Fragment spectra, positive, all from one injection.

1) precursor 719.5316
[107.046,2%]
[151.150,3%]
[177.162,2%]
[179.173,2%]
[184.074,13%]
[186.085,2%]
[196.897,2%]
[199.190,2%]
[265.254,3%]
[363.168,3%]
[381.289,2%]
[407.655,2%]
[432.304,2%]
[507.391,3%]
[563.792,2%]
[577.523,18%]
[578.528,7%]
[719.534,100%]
Likely the lipid PC 30:2 (C38H72NO8P, [M+NH4]+). A better scan would help confirm this. (p = 0.75). tR 521 s.
Peak assignments: m/z 107.046 C2H7N2O3+; m/z 184.074 C5H15NO4P+; m/z 719.534 C38H76N2O8P+ precursor

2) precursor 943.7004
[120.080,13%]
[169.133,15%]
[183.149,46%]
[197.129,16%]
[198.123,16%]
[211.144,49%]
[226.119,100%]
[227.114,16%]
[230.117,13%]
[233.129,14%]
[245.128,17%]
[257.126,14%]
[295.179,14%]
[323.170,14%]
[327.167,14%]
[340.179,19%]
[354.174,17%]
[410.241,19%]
Low-mass fragments fit 169.133 C9H17N2O+, 120.080 C8H10N+. tR 317 s.

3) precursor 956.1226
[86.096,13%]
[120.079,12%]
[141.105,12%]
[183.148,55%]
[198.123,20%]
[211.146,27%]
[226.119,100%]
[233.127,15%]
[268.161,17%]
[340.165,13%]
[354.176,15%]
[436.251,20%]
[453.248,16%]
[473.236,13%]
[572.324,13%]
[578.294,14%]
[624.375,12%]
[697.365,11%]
Low-mass fragments fit 86.096 C5H12N+. tR 310 s.

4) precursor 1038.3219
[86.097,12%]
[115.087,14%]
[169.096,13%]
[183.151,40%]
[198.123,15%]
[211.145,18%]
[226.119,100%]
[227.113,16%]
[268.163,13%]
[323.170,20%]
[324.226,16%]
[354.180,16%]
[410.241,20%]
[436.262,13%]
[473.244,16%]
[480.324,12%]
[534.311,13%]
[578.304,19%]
Low-mass fragments fit 115.087 C5H11N2O+, 86.097 C5H12N+. tR 309 s.

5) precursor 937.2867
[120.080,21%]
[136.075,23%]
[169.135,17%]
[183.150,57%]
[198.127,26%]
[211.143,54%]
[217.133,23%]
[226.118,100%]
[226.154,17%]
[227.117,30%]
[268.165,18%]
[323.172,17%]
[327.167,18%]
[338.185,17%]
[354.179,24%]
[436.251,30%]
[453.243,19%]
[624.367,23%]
Low-mass fragments fit 120.080 C8H10N+. Possible markers: 120.080 (phenylalanine immonium). tR 306 s.

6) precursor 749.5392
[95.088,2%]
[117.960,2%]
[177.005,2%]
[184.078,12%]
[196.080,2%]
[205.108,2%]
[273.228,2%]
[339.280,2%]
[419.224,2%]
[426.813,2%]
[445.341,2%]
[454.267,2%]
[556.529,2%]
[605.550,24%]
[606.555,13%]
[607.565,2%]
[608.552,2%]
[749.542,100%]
A weak lead: PS O-33:2, C39H74NO9P, [M+NH4]+. A better scan would help confirm this. (p = 0.67). tR 502 s.
Peak assignments: m/z 196.080 C6H14NO6+; m/z 556.529 C34H70NO4+; m/z 749.542 C39H78N2O9P+ precursor

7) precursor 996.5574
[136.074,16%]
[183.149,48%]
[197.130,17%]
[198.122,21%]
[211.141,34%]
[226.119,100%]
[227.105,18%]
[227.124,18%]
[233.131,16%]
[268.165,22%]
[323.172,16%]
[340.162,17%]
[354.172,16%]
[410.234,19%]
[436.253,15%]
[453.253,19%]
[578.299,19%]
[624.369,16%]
No annotation. tR 319 s.

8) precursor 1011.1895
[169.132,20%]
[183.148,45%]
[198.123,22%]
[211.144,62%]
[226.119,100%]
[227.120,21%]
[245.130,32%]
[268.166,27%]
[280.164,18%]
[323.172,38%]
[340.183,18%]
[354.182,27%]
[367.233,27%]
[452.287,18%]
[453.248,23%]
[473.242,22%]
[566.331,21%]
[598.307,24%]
Unknown. tR 318 s.

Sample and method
Species: Homo sapiens
MS platform: maXis
Sample: extract: methanol-water (4:1); clinical group: healthy; material: breast milk; method: positive ESI, C18 RP-UPLC, maXis Impact, 5 uL injection
